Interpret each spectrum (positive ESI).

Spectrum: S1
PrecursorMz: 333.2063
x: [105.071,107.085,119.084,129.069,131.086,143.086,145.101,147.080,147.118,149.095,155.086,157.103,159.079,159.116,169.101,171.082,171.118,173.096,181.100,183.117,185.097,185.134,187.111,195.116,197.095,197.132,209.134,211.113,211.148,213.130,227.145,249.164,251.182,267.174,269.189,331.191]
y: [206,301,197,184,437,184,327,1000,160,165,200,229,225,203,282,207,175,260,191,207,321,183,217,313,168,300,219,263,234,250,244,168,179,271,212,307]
assignment: ["C8H9+","C8H11+","C9H11+","C10H9+","C10H11+","C11H11+","C11H13+","C10H11O+","C11H15+","C10H13O+","C12H11+","C12H13+","C11H11O+","C12H15+","C13H13+","C12H11O+","C13H15+","C12H13O+","C14H13+","C14H15+","C13H13O+","C14H17+","C13H15O+",null,null,"C15H17+",null,null,"C16H19+",null,"C16H19O+","C19H21+","C19H23+","C19H23O+","C19H25O+",null]
Interpretation: Best ion formula, uncertain: C20H29O4+. Estimated probability 0.54. Retention time: 2.2 min.

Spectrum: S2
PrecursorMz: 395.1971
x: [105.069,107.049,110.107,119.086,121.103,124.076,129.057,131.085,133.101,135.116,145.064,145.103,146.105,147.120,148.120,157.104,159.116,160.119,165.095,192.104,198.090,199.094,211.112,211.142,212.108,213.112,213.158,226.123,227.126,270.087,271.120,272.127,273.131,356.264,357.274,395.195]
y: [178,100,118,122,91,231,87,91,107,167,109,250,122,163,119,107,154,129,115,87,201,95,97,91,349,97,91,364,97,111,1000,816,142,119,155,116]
assignment: ["C8H9+","C7H7O+",null,"C9H11+","C9H13+","C7H10NO+",null,"C10H11+","C10H13+","C10H15+","C10H9O+",null,null,null,null,null,"C12H15+",null,null,null,"C13H12NO+",null,"C15H15O+",null,"C14H14NO+",null,null,"C15H16NO+",null,null,null,"C16H18NO3+",null,null,null,"C23H27N2O4+ (precursor)"]
Interpretation: Best ion formula, uncertain: C23H27N2O4+. This scan alone may not settle the call. Estimated probability 0.78. Retention time: 2.4 min.

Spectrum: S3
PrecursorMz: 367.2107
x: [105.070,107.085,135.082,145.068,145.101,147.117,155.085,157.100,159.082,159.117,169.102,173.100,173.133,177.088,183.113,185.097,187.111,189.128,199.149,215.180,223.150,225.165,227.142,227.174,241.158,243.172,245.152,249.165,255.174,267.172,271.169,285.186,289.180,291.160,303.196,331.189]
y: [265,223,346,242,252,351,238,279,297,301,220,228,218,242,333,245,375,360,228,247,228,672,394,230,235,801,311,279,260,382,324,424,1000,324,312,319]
assignment: ["C8H9+","C8H11+","C9H11O+",null,"C11H13+","C11H15+","C12H11+","C12H13+","C11H11O+","C12H15+","C13H13+",null,"C13H17+",null,null,"C13H13O+","C13H15O+","C13H17O+","C15H19+","C16H23+","C17H19+","C17H21+",null,null,"C17H21O+",null,"C16H21O2+","C19H21+","C18H23O+",null,"C18H23O2+","C19H25O2+","C18H25O3+","C17H23O4+","C19H27O3+","C20H27O4+"]
Interpretation: Ion C20H31O6+, likely [M+H]+ of C20H30O6; structure open. Estimated probability 0.72. Retention time: 2.1 min.

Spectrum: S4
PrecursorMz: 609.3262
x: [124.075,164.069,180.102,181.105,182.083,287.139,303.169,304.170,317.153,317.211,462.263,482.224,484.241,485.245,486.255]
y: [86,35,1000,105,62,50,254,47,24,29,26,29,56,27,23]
assignment: ["C7H10NO+",null,"C10H14NO2+",null,"C9H12NO3+","C16H19N2O3+",null,null,null,null,null,null,"C26H34N3O6+",null,null]
Interpretation: Ion C33H45N4O7+, likely [M+H]+ of C33H44N4O7; structure open. Likely class: Tetrapyrroles and derivatives. Estimated probability 0.86. Retention time: 2.3 min.
Candidates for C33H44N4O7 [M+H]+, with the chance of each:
CCC1=C(C)C(Cc2[nH]c(Cc3[nH]c(CC4NC(=O)C(C)=C4CCO)c(C)c3CCC(=O)O)c(CCC(=O)O)c2C)NC1=O, p=30%
CC=C1C(=O)NC(Cc2[nH]c(Cc3[nH]c(=CC4NC(=O)C(C)C4CC)c(=CO)c3CCC(=O)O)c(CCC(=O)O)c2C)C1C, p=4%
CCC1C(=O)NC(Cc2[nH]c(Cc3[nH]c(C=C4NC(=O)C(C)C4CC)c(C)c3CCC(=O)O)c(CCC(=O)O)c2C)C1=CO, p=4%
something else, p=62%

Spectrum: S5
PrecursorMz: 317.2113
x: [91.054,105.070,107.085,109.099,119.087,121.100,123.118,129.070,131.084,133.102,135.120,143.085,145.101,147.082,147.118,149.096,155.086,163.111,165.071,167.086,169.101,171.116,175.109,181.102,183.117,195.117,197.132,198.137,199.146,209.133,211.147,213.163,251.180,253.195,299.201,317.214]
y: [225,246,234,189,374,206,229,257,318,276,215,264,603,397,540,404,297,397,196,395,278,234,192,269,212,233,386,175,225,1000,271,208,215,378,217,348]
assignment: ["C7H7+","C8H9+","C8H11+",null,"C9H11+","C9H13+","C9H15+","C10H9+","C10H11+","C10H13+",null,"C11H11+","C11H13+","C10H11O+","C11H15+","C10H13O+","C12H11+","C11H15O+","C13H9+","C13H11+","C13H13+","C13H15+",null,null,"C14H15+",null,"C15H17+",null,null,null,"C16H19+","C16H21+","C19H23+","C19H25+","C20H27O2+","C20H29O3+ (precursor)"]
Interpretation: Ion C20H29O3+, likely [M+H]+ of C20H28O3; structure open. Likely class: Prenol lipids. Estimated probability 0.84. Retention time: 2.3 min.
Candidates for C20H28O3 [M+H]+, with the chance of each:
CC(C)(O)c1ccc2c(c1)CCC1C(C)(C(=O)O)CCCC21C, p=12%
something else, p=88%

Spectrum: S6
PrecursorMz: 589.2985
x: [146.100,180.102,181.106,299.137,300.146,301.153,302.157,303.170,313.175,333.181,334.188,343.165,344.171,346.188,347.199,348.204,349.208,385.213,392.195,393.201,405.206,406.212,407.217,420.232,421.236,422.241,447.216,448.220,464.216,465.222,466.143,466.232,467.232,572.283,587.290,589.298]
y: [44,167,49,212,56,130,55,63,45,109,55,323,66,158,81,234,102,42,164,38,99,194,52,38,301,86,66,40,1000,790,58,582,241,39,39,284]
assignment: [null,"C10H14NO2+",null,null,"C14H22NO6+",null,null,"C17H23N2O3+","C15H25N2O5+","C18H25N2O4+",null,"C19H23N2O4+",null,null,null,null,null,null,"C23H26N3O3+",null,null,"C24H28N3O3+",null,null,null,null,"C28H31O5+","C26H30N3O4+","C26H30N3O5+","C30H29N2O3+",null,"C26H32N3O5+",null,null,null,null]
Interpretation: Ion C33H41N4O6+, likely [M+H]+ of C33H40N4O6; structure open. Likely class: Tetrapyrroles and derivatives. Estimated probability 0.85. Retention time: 2.4 min.
Candidates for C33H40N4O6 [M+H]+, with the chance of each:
CC=C1C(=CC2=NC(=Cc3[nH]c(CC4NC(=O)C(CC)=C4C)c(C)c3CCC(=O)O)C(CCC(=O)O)=C2C)NC(=O)C1C (in silico), p=13%
something else, p=87%

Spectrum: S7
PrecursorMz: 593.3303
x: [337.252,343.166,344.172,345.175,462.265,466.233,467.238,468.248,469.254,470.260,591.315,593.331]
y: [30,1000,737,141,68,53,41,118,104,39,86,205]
assignment: [null,"C19H23N2O4+",null,null,"C29H36NO4+","C26H32N3O5+","C30H31N2O3+","C26H34N3O5+",null,null,null,"C33H45N4O6+ (precursor)"]
Interpretation: Ion C33H45N4O6+, likely [M+H]+ of C33H44N4O6; structure open. Likely class: Tetrapyrroles and derivatives. Estimated probability 0.87. Retention time: 2.2 min.
Candidates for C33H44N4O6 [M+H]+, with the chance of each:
CCC1=C(C)C(=O)NC1CC1=NC(=Cc2[nH]c(CC3NC(=O)C(CC)C3C)c(C)c2CCC(=O)O)C(CCC(=O)O)=C1C (in silico), p=12%
CCC=C(C)C(Cc1[nH]c(C=C2N=C(CC3NC(=O)C(C)=C3CC)C(C)=C2CCC(=O)O)c(CCC(=O)O)c1C)NC=O, p=4%
something else, p=84%

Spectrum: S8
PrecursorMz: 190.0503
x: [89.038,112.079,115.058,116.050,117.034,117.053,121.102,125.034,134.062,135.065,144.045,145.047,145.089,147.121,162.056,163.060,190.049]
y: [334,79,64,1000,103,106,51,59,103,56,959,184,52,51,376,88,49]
assignment: ["C7H5+",null,null,"C8H6N+","C8H5O+",null,null,null,null,null,"C9H6NO+",null,null,null,"C9H8NO2+",null,"C10H8NO3+ (precursor)"]
Interpretation: [M+H]+ of C10H7NO3, probably Kynurenic acid, O=C(O)c1cc(=O)c2ccccc2[nH]1. Likely class: Quinolines and derivatives. This scan alone may not settle the call. Estimated probability 0.83. Retention time: 2.2 min.
Candidates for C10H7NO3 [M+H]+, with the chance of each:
Kynurenic acid, O=C(O)c1cc(=O)c2ccccc2[nH]1, p=83%
something else, p=17%

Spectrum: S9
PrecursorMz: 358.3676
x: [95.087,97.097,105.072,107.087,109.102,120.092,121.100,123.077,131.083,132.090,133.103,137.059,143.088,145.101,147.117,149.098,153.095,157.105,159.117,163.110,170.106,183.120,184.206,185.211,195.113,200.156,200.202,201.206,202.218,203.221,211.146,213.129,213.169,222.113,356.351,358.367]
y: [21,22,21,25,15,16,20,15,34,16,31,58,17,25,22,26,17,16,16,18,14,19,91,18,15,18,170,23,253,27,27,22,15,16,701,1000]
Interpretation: Ion C22H48NO2+, likely [M]+ of C22H48NO2; structure open. Retention time: 2.4 min.

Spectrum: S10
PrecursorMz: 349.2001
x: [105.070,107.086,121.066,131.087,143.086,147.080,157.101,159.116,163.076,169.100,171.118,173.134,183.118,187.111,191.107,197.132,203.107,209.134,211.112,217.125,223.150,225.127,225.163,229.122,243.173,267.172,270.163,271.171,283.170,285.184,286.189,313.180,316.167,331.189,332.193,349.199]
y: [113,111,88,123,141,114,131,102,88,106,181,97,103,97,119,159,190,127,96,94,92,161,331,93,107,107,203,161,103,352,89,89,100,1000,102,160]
assignment: ["C8H9+","C8H11+","C8H9O+","C10H11+","C11H11+","C10H11O+","C12H13+","C12H15+","C10H11O2+","C13H13+","C13H15+","C13H17+","C14H15+","C13H15O+","C12H15O2+","C15H17+","C13H15O2+",null,null,null,"C17H19+",null,"C17H21+","C15H17O2+","C17H23O+","C19H23O+",null,"C18H23O2+","C19H23O2+","C19H25O2+",null,"C20H25O3+",null,"C20H27O4+",null,"C20H29O5+ (precursor)"]
Interpretation: Ion C20H29O5+, likely [M+H]+ of C20H28O5; structure open. Estimated probability 0.82. Retention time: 2.1 min.

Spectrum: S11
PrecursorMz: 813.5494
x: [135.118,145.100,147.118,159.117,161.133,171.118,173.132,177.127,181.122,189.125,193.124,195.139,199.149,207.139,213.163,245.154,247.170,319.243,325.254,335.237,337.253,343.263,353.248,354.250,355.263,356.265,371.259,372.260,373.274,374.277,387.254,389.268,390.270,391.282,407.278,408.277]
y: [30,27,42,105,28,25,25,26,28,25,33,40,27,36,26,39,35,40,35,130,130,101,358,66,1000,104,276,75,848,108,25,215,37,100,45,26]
assignment: [null,null,"C11H15+","C12H15+",null,null,null,null,null,null,null,null,null,null,null,null,null,null,null,"C24H31O+","C24H33O+","C23H35O2+","C24H33O2+",null,"C24H35O2+",null,"C24H35O3+",null,"C24H37O3+",null,null,"C24H37O4+",null,"C24H39O4+","C24H39O5+",null]
Interpretation: Best ion formula, uncertain: C48H77O10+. This scan alone may not settle the call. Estimated probability 0.87. Retention time: 2.6 min.
Candidates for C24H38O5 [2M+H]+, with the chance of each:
CC(CCC(=O)O)C1CCC2C3C(O)C(=O)C4CC(O)CCC4(C)C3CCC12C, p=11%
something else, p=89%

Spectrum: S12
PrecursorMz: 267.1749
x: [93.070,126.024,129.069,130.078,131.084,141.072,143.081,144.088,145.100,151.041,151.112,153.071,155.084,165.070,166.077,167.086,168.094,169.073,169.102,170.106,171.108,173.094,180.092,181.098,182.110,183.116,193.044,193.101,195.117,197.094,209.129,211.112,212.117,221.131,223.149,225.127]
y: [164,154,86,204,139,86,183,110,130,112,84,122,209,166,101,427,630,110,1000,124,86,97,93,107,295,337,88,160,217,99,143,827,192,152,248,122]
assignment: ["C7H9+",null,"C10H9+",null,null,null,null,null,"C11H13+",null,"C10H15O+","C12H9+",null,"C13H9+",null,"C13H11+",null,null,"C13H13+",null,null,null,null,null,null,"C14H15+",null,"C15H13+","C15H15+",null,null,"C15H15O+",null,"C17H17+","C17H19+","C16H17O+"]
Interpretation: Best ion formula, uncertain: C19H23O+. Estimated probability 0.66. Retention time: 2.3 min.

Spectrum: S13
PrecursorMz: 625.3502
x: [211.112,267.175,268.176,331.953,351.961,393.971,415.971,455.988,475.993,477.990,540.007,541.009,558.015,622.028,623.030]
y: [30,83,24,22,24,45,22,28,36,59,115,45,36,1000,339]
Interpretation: Best ion formula, uncertain: C40H49O6+. This scan alone may not settle the call. Some main peaks are unassigned, so the spectrum may be mixed. Retention time: 2.2 min.

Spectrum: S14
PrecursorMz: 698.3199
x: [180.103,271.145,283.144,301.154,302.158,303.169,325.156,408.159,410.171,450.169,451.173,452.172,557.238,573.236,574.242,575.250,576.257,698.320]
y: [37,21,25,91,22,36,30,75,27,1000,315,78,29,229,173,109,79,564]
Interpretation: Ion C35H48N5O8S+, likely [M+H]+ of C35H47N5O8S; structure open. Estimated probability 0.74. Retention time: 2.2 min.
Candidates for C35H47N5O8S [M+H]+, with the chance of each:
C=CC1=C(C)C(Cc2[nH]c(Cc3[nH]c(CC4NC(=O)C(CC)=C4C)c(C)c3CCC(=O)O)c(CCC(=O)NCCS(=O)(=O)O)c2C)NC1=O (in silico), p=15%
something else, p=85%

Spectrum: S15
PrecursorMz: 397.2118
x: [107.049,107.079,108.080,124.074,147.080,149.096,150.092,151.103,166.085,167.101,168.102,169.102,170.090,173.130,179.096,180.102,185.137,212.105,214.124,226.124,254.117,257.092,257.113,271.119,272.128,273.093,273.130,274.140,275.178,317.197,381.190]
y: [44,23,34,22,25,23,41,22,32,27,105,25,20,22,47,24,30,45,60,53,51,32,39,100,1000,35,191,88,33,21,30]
assignment: ["C7H7O+",null,null,null,null,null,"C9H12NO+",null,null,null,"C9H14NO2+",null,null,null,null,null,null,null,"C14H16NO+","C15H16NO+","C16H16NO2+",null,null,null,"C16H18NO3+",null,null,null,null,null,null]
Interpretation: Ion C23H29N2O4+, likely [M+H]+ of C23H28N2O4; structure open. This scan alone may not settle the call. Estimated probability 0.73. Retention time: 2.5 min.

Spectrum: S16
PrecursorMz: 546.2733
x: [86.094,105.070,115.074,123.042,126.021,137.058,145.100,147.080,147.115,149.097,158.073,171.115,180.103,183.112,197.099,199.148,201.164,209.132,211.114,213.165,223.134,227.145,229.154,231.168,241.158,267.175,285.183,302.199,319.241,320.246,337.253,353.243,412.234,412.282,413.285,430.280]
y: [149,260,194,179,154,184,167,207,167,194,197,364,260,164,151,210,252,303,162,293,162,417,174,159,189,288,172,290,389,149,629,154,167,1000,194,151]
assignment: [null,"C8H9+","C6H11O2+",null,"C2H8NO3S+",null,"C11H13+","C10H11O+",null,"C10H13O+",null,null,"C10H14NO2+",null,"C11H17OS+","C15H19+","C15H21+","C16H17+","C12H19OS+","C16H21+","C13H19O3+",null,null,null,"C17H21O+","C19H23O+","C19H25O2+","C15H28NO5+","C24H31+",null,"C24H33O+",null,null,null,null,"C22H40NO7+"]
Interpretation: Best ion formula, uncertain: C26H44NO9S+. Estimated probability 0.59. Retention time: 2.2 min.
Candidates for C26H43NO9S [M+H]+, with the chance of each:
CC(CCC(=O)NCC(=O)O)C1CCC2C3C(OS(=O)(=O)O)CC4CC(O)CCC4(C)C3CC(O)C12C, p=23%
CC(CCC(=O)NCC(=O)O)C1CCC2C3C(O)CC4CC(OS(=O)(=O)O)CCC4(C)C3CC(O)C12C, p=11%
Cholane glycine derivative, CC(CCC(=O)NCC(=O)O)C1CCC2C3C(O)CC4CC(O)CCC4(C)C3CC(OS(=O)(=O)O)C12C, p=4%
something else, p=62%

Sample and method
Source: Mus musculus
Instrument: impact
Study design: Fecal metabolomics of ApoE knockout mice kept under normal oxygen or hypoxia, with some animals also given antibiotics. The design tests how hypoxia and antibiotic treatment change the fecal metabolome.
Material: feces
Genotype: ApoE knockout
Dataset: ApoE-Knockout Mice Hypoxia Antibiotics
Keywords: Fecal, Mouse, Hypoxia
MassIVE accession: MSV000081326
